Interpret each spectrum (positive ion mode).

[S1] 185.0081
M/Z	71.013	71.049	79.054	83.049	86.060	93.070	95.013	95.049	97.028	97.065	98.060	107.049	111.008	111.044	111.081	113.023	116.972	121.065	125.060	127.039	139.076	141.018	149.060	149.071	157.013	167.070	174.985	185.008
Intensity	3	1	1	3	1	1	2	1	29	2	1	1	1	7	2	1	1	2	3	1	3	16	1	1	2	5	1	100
Likely Chelidonic acid, O=C(O)c1cc(=O)cc(C(=O)O)o1 (C7H4O6, [M+H]+). Confidence 0.73. Elutes at 7.1 min.
Ranked candidates for C7H4O6 [M+H]+: Chelidonic acid, O=C(O)c1cc(=O)cc(C(=O)O)o1: 73%; 4-oxopyran-2,3-dicarboxylic acid, O=C(O)c1occc(=O)c1C(=O)O: 11%; none of these: 16%
Fragment ions: 71.013 C3H3O2+ (loss of C4H2O4); 95.013 C5H3O2+ (loss of C2H2O4); 97.028 C5H5O2+ (loss of C2O4); 113.023 C5H5O3+ (loss of C2O3); 141.018 C6H5O4+ (loss of CO2); 157.013 C6H5O5+ (loss of CO); 185.008 C7H5O6+ (precursor)

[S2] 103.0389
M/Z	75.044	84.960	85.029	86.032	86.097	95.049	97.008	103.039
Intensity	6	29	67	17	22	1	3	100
Losses from the precursor: H2O to 85.029. Low-mass fragments fit 85.029 C4H5O2+, 75.044 C3H7O2+. Elutes at 6.5 min.

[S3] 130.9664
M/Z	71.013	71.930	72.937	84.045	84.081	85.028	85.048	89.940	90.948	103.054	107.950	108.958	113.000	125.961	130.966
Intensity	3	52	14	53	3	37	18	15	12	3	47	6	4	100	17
Probably not a sample metabolite as such: iron adduct ion, FeC2H5NO2+. Confidence 0.97. Elutes at 6.0 min.

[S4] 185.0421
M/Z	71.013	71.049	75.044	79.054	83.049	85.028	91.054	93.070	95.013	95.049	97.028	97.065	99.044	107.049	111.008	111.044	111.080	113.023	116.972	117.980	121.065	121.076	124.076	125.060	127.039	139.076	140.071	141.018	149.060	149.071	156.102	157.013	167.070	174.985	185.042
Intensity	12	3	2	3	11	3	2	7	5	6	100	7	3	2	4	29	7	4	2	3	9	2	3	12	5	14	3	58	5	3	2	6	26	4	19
Tentative composition C6H10NaO5+. This scan alone may not settle the call. Confidence 0.76. Elutes at 6.2 min.
Ranked candidates for C6H10O5 [M+Na]+: Meglutol, CC(O)(CC(=O)O)CC(=O)O: 4%; 1,6-anhydro-b-glucose, OC1C2COC(O2)C(O)C1O: 3%; conduritol b epoxide, OC1C(O)C(O)C2OC2C1O: 3%; none of these: 90%
Fragment ions: 71.013 C3H3O2+ (loss of C3H7NaO3); 83.049 C5H7O+ (loss of CH3NaO4); 95.013 C5H3O2+ (loss of CH7NaO3); 97.028 C5H5O2+ (loss of CH5NaO3); 111.044 C6H7O2+ (loss of H3NaO3); 127.039 C6H7O3+ (loss of H3NaO2); 185.042 C6H10NaO5+ (precursor)

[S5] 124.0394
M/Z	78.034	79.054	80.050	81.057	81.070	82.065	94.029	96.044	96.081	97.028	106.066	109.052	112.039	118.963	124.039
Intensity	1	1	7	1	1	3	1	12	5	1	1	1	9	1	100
C6H6NO2+; most likely C6H5NO2 as [M+H]+. No structure assigned. Confidence 0.76. Elutes at 6.2 min.
Fragment ions: 78.034 C5H4N+ (loss of CH2O2); 80.050 C5H6N+ (loss of CO2); 94.029 C5H4NO+ (loss of CH2O); 96.044 C5H6NO+ (loss of CO); 97.028 C5H5O2+ (loss of HCN); 124.039 C6H6NO2+ (precursor)

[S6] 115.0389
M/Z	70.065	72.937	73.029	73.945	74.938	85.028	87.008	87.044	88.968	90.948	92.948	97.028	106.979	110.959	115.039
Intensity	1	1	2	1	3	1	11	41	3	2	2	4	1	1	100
C5H7O3+; most likely C5H6O3 as [M+H]+. No structure assigned. This scan alone may not settle the call. Confidence 0.80. Elutes at 7.0 min.
Ranked candidates for C5H6O3 [M+H]+: 4-hydroxy-2,3-dihydropyran-6-one, O=C1C=C(O)CCO1: 8%; 2,3-dihydro-1,4-dioxepin-5-one, O=C1C=COCCO1: 4%; CC1=C(O)C(=O)CO1: 4%; none of these: 84%
Fragment ions: 73.029 C3H5O2+ (loss of C2H2O); 87.008 C3H3O3+ (loss of C2H4); 87.044 C4H7O2+ (loss of CO); 97.028 C5H5O2+ (loss of H2O); 115.039 C5H7O3+ (precursor)

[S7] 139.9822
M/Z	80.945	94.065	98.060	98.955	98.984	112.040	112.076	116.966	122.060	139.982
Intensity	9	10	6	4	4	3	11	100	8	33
Reads as inorganic or metal-containing ion. This scan alone may not settle the call. Confidence 0.78. Elutes at 6.9 min.

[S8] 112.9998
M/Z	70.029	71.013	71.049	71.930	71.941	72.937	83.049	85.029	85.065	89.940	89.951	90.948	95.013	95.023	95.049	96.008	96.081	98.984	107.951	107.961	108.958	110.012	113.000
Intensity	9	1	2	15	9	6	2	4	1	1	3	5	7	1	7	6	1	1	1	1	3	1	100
Tentative composition CH6O4P+. This scan alone may not settle the call. Elutes at 6.1 min.

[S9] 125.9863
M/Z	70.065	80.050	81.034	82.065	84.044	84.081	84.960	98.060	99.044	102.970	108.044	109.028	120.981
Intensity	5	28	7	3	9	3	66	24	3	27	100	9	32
Probably not a sample metabolite as such: calcium adduct ion, CaC3H4NO2+. Confidence 0.65. Elutes at 6.4 min.

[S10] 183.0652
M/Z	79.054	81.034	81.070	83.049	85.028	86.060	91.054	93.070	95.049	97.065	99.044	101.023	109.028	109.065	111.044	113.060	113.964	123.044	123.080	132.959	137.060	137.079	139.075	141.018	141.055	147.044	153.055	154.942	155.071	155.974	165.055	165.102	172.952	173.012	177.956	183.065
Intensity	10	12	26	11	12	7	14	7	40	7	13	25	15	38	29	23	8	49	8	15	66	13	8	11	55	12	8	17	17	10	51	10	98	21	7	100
The ion is C9H11O4+. Confidence 0.99. Elutes at 7.0 min.
Fragment ions: 79.054 C6H7+ (loss of C3H4O4); 81.034 C5H5O+ (loss of C4H6O3); 81.070 C6H9+ (loss of C3H2O4); 83.049 C5H7O+ (loss of C4H4O3); 85.028 C4H5O2+ (loss of C5H6O2); 91.054 C7H7+ (loss of C2H4O4); 93.070 C7H9+ (loss of C2H2O4); 95.049 C6H7O+ (loss of C3H4O3); 97.065 C6H9O+ (loss of C3H2O3); 99.044 C5H7O2+ (loss of C4H4O2); 101.023 C4H5O3+ (loss of C5H6O); 109.028 C6H5O2+ (loss of C3H6O2); 109.065 C7H9O+ (loss of C2H2O3); 111.044 C6H7O2+ (loss of C3H4O2); 113.060 C6H9O2+ (loss of C3H2O2); 123.044 C7H7O2+ (loss of C2H4O2); 137.060 C8H9O2+ (loss of CH2O2); 139.075 C8H11O2+ (loss of CO2); 141.018 C6H5O4+ (loss of C3H6); 141.055 C7H9O3+ (loss of C2H2O); 147.044 C9H7O2+ (loss of 2 H2O); 153.055 C8H9O3+ (loss of CH2O); 155.071 C8H11O3+ (loss of CO); 165.055 C9H9O3+ (loss of H2O); 183.065 C9H11O4+ (precursor)

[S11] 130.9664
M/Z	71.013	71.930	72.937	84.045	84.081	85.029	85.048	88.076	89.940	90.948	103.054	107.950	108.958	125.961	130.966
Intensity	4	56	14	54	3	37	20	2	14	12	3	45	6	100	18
Probably not a sample metabolite as such: iron adduct ion, FeC2H5NO2+. Confidence 0.97. Elutes at 6.9 min.

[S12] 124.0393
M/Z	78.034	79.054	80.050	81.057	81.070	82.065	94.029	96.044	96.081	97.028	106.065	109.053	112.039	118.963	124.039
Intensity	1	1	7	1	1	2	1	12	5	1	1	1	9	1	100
C6H6NO2+; most likely C6H5NO2 as [M+H]+. No structure assigned. Confidence 0.77. Elutes at 6.5 min.
Fragment ions: 78.034 C5H4N+ (loss of CH2O2); 80.050 C5H6N+ (loss of CO2); 94.029 C5H4NO+ (loss of CH2O); 96.044 C5H6NO+ (loss of CO); 97.028 C5H5O2+ (loss of HCN); 124.039 C6H6NO2+ (precursor)

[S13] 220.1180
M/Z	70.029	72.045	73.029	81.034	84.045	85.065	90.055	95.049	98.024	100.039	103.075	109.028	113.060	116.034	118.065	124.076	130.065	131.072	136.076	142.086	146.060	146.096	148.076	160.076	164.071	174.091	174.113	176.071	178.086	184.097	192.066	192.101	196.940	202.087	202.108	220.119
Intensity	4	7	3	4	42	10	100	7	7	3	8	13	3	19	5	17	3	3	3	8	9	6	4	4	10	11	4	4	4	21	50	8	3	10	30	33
[M+H]+ of C9H17NO5; best candidate, uncertain: pantothenic acid, CC(C)(CO)C(O)C(=O)NCCC(=O)O. Confidence 0.58. Elutes at 6.8 min.
Ranked candidates for C9H17NO5 [M+H]+: pantothenic acid, CC(C)(CO)C(O)C(=O)NCCC(=O)O: 58%; CC(C)(CO)C(O)C(=O)OCCC(N)=O: 8%; 3-[(3,5-dihydroxy-3-methylpentanoyl)amino]propanoic acid, CC(O)(CCO)CC(=O)NCCC(=O)O: 4%; none of these: 30%
Fragment ions: 72.045 C3H6NO+ (loss of C6H12O4); 84.045 C4H6NO+ (loss of C5H12O4); 85.065 C5H9O+ (loss of C4H9NO4); 90.055 C3H8NO2+ (loss of C6H10O3); 95.049 C6H7O+ (loss of C3H11NO4); 98.024 C4H4NO2+ (loss of C5H14O3); 103.075 C5H11O2+ (loss of C4H7NO3); 109.028 C6H5O2+ (loss of C3H13NO3); 116.034 C4H6NO3+ (loss of C5H12O2); 118.065 C8H8N+ (loss of CH10O5); 124.076 C7H10NO+ (loss of C2H8O4); 142.086 C7H12NO2+ (loss of C2H6O3); 174.113 C8H16NO3+ (loss of CH2O2); 184.097 C9H14NO3+ (loss of 2 H2O); 202.108 C9H16NO4+ (loss of H2O); 220.119 C9H18NO5+ (precursor)

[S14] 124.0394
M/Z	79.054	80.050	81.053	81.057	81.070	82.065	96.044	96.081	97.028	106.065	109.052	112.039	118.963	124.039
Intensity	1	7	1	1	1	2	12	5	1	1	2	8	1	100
Tentative composition C6H6NO2+. Possibly formed in the source. Confidence 0.83. Elutes at 7.1 min.
Fragment ions: 80.050 C5H6N+ (loss of CO2); 96.044 C5H6NO+ (loss of CO); 97.028 C5H5O2+ (loss of HCN); 124.039 C6H6NO2+ (precursor)

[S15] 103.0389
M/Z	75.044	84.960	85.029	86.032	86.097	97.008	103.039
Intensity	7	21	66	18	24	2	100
Losses from the precursor: H2O to 85.029, CO to 75.044. Low-mass fragments fit 85.029 C4H5O2+, 75.044 C3H7O2+. Elutes at 7.0 min.

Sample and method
Acquired on: Q Exactive
Sample: run type: pooled QC; method: Scherzo column, positive ESI, Q Exactive
Study: Tomato Endophyte Positive Mode
